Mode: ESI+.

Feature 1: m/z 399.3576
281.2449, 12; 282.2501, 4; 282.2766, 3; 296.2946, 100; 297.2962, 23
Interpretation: Main product ions: 296.2946 C19H38NO+, 281.2449 C18H33O2+. Likely pendecamaine, CCCCCCCCCCCCCCCC(=O)NCCC[N+](C)(C)CC(=O)[O-] or a close isomer (C23H46N2O3, [M+H]+). Likely class: Carboxylic acids and derivatives. Observed at 465 s.
Structure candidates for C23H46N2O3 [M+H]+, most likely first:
- pendecamaine, CCCCCCCCCCCCCCCC(=O)NCCC[N+](C)(C)CC(=O)[O-] 0.80
- not listed 0.20

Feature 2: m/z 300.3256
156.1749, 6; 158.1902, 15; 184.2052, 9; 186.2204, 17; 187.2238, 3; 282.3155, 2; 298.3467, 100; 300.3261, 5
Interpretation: Peaks explained: 186.2204 C12H28N+, 158.1902 C10H24N+. Best ion formula, uncertain: C19H42NO+. Some main peaks are unassigned, so the spectrum may be mixed. Observed at 480 s.

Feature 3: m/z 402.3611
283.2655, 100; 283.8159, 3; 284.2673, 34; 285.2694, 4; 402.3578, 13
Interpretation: Best ion formula, uncertain: C23H48NO4+. Observed at 484 s.
Structure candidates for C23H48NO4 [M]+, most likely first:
- 2-hexadecanoyloxyethyl-bis(2-hydroxyethyl)-methylazanium, CCCCCCCCCCCCCCCC(=O)OCC[N+](C)(CCO)CCO 0.47
- not listed 0.53

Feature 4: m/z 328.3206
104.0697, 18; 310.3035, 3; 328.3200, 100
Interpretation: Composition C20H42NO2+; not identified further. Observed at 489 s.

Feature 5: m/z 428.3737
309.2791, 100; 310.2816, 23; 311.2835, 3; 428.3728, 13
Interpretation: Tentatively CCCCCCCCC=CCCCCCCCC(=O)OCC[N+](C)(CCO)CCO or a related isomer (C25H50NO4, [M]+). Observed at 494 s.
Structure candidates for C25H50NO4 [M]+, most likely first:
- CCCCCCCCC=CCCCCCCCC(=O)OCC[N+](C)(CCO)CCO 0.59
- not listed 0.41

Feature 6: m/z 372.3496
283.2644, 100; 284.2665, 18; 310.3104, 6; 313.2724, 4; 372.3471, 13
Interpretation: Tentatively 2-hexadecanoyloxyethyl-(2-hydroxyethyl)-dimethylazanium, CCCCCCCCCCCCCCCC(=O)OCC[N+](C)(C)CCO or a related isomer (C22H46NO3, [M]+). Likely class: Organonitrogen compounds. Observed at 495 s.
Structure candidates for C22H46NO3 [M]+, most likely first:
- 2-hexadecanoyloxyethyl-(2-hydroxyethyl)-dimethylazanium, CCCCCCCCCCCCCCCC(=O)OCC[N+](C)(C)CCO 0.63
- not listed 0.37

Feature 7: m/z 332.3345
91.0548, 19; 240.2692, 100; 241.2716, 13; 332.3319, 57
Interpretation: Tentatively dodecyl-[(4-ethylphenyl)methyl]-dimethylazanium, CCCCCCCCCCCC[N+](C)(C)Cc1ccc(CC)cc1 or a related isomer (C23H42N, [M]+). A better scan would help confirm this. Observed at 500 s.
Structure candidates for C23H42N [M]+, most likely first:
- dodecyl-[(4-ethylphenyl)methyl]-dimethylazanium, CCCCCCCCCCCC[N+](C)(C)Cc1ccc(CC)cc1 0.52
- not listed 0.48

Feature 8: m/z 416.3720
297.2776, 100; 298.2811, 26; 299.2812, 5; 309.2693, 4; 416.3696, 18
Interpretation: Best ion formula, uncertain: C24H50NO4+. Observed at 502 s.
Structure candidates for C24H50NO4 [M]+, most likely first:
- CCCCCCCCCCCCCCCCC(=O)OCC[N+](C)(CCO)CCO (in silico) 0.11
- not listed 0.89

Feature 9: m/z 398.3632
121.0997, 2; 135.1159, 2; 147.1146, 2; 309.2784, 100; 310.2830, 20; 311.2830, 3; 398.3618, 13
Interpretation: Tentatively CCCCCCCCC=CCCCCCCCC(=O)OCC[N+](C)(C)CCO or a related isomer (C24H48NO3, [M]+). Likely class: Fatty Acyls. Observed at 508 s.
Structure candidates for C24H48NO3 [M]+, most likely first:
- CCCCCCCCC=CCCCCCCCC(=O)OCC[N+](C)(C)CCO 0.58
- not listed 0.42

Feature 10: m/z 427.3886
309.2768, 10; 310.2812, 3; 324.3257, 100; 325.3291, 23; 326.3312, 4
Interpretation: Fragment formulas: 324.3257 C21H42NO+, 309.2768 C20H37O2+. Tentatively carboxymethyl-dimethyl-[3-(octadecanoylamino)propyl]azanium, CCCCCCCCCCCCCCCCCC(=O)NCCC[N+](C)(C)CC(=O)[O-] or a related isomer (C25H50N2O3, [M+H]+). Observed at 510 s.
Structure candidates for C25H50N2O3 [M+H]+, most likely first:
- carboxymethyl-dimethyl-[3-(octadecanoylamino)propyl]azanium, CCCCCCCCCCCCCCCCCC(=O)NCCC[N+](C)(C)CC(=O)[O-] 0.69
- CC(C)CCCCCCCCCCCCCCC(=O)NCCC[N+](C)(C)CC(=O)[O-] 0.06
- not listed 0.25

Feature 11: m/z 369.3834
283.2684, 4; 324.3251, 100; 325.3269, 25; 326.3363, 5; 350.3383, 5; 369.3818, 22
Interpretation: Losses from the precursor: C2H7N to 324.3251. Ion C23H49N2O+, likely [M+H]+ of C23H48N2O; structure open. A better scan would help confirm this. Observed at 516 s.
Structure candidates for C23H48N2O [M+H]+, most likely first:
- Stearamidopropyl dimethylamine, CCCCCCCCCCCCCCCCCC(=O)NCCCN(C)C 0.30
- N-[3-(dimethylamino)propyl]-16-methylheptadecanamide, CC(C)CCCCCCCCCCCCCCC(=O)NCCCN(C)C 0.27
- N-[1-(dimethylamino)propan-2-yl]octadecanamide, CCCCCCCCCCCCCCCCCC(=O)NC(C)CN(C)C 0.04
- 18-(dimethylamino)-N-propyloctadecanamide, CCCNC(=O)CCCCCCCCCCCCCCCCCN(C)C 0.03
- not listed 0.36

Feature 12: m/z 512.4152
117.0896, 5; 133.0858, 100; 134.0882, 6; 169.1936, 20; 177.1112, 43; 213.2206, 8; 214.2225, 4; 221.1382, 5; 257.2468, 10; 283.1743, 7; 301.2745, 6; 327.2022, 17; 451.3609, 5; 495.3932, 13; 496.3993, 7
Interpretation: Assigned ions: 495.3932 C26H55O8+, 327.2022 C14H31O8+, 257.2468 C16H33O2+, 169.1936 C12H25+. Tentatively Dodecylheptaglycol, CCCCCCCCCCCCOCCOCCOCCOCCOCCOCCOCCO or a related isomer (C26H54O8, [M+NH4]+). Likely class: Organooxygen compounds. Observed at 519 s.
Structure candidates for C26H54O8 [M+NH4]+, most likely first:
- Dodecylheptaglycol, CCCCCCCCCCCCOCCOCCOCCOCCOCCOCCOCCO 0.64
- not listed 0.36

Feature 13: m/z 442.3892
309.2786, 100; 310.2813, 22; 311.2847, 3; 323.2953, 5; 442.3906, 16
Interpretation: Best ion formula, uncertain: C26H52NO4+. A better scan would help confirm this. Observed at 523 s.

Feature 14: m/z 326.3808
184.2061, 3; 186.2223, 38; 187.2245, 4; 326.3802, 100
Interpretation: Tentatively Didecyl-dimethylammonium, CCCCCCCCCC[N+](C)(C)CCCCCCCCCC or a related isomer (C22H48N, [M]+). Likely class: Organonitrogen compounds. A better scan would help confirm this. Observed at 524 s.
Structure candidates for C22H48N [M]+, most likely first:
- Didecyl-dimethylammonium, CCCCCCCCCC[N+](C)(C)CCCCCCCCCC 0.66
- not listed 0.34

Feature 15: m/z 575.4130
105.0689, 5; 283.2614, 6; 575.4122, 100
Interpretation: Ion C29H60NaO9+, likely [M+Na]+ of C29H60O9; structure open. Likely class: Organooxygen compounds. This ion alone may not settle the call. Observed at 528 s.

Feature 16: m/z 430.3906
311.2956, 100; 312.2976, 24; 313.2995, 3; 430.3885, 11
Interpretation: Tentatively bis(2-hydroxyethyl)-methyl-(2-octadecanoyloxyethyl)azanium, CCCCCCCCCCCCCCCCCC(=O)OCC[N+](C)(CCO)CCO or a related isomer (C25H52NO4, [M]+). Observed at 530 s.
Structure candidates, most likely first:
- bis(2-hydroxyethyl)-methyl-(2-octadecanoyloxyethyl)azanium, CCCCCCCCCCCCCCCCCC(=O)OCC[N+](C)(CCO)CCO as [M]+ 0.62
- 2-(2-prop-2-enoxyethoxy)ethyl octadecanoate, C=CCOCCOCCOC(=O)CCCCCCCCCCCCCCCCC as [M+NH4]+ 0.04
- 2-[2-[2-(methylamino)ethoxy]ethoxy]ethyl octadecanoate, CCCCCCCCCCCCCCCCCC(=O)OCCOCCOCCNC as [M+H]+ 0.03
- not listed 0.31

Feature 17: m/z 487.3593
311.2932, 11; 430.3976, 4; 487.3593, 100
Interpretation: Ion C25H52NaO7+, likely [M+Na]+ of C25H52O7; structure open. This ion alone may not settle the call. Observed at 532 s.

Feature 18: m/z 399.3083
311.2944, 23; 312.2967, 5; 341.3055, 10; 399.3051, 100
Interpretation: Tentatively 2-[2-[2-(2-tridecan-7-yloxyethoxy)ethoxy]ethoxy]ethanol, CCCCCCC(CCCCCC)OCCOCCOCCOCCO or a related isomer (C21H44O5, [M+Na]+). Likely class: Organooxygen compounds. This ion alone may not settle the call. Observed at 538 s.

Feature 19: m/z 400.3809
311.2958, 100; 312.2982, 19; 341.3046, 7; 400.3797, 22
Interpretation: Fragments: 341.3046 C21H41O3+, 311.2958 C20H39O2+. Tentatively 2-hydroxyethyl-dimethyl-(2-octadecanoyloxyethyl)azanium, CCCCCCCCCCCCCCCCCC(=O)OCC[N+](C)(C)CCO or a related isomer (C24H50NO3, [M]+). Observed at 542 s.
Structure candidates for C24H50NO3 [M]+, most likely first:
- 2-hydroxyethyl-dimethyl-(2-octadecanoyloxyethyl)azanium, CCCCCCCCCCCCCCCCCC(=O)OCC[N+](C)(C)CCO 0.59
- not listed 0.41

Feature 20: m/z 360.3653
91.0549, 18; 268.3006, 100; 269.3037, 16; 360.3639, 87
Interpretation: Fragments: 268.3006 C18H38N+, 91.0549 C7H7+. Likely Cetalkonium, CCCCCCCCCCCCCCCC[N+](C)(C)Cc1ccccc1 or a close isomer (C25H46N, [M]+). Observed at 544 s.
Structure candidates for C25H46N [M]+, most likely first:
- Cetalkonium, CCCCCCCCCCCCCCCC[N+](C)(C)Cc1ccccc1 0.83
- not listed 0.17

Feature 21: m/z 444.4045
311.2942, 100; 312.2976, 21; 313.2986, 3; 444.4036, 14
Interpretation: Best ion formula, uncertain: C26H54NO4+. Observed at 560 s.
Structure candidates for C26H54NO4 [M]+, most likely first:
- CCCCCCCCCCCCCCCCCC(=O)OCC[N+](C)(C)CCOCCO (in silico) 0.11
- not listed 0.89

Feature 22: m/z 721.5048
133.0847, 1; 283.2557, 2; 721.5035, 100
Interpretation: Composition C36H74NaO12+; not identified further. This ion alone may not settle the call. Observed at 565 s.

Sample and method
Study organism: Homo sapiens
Instrument: maXis
Material: child mattress dust
Health: no asthma
Data set: Mattress Dust
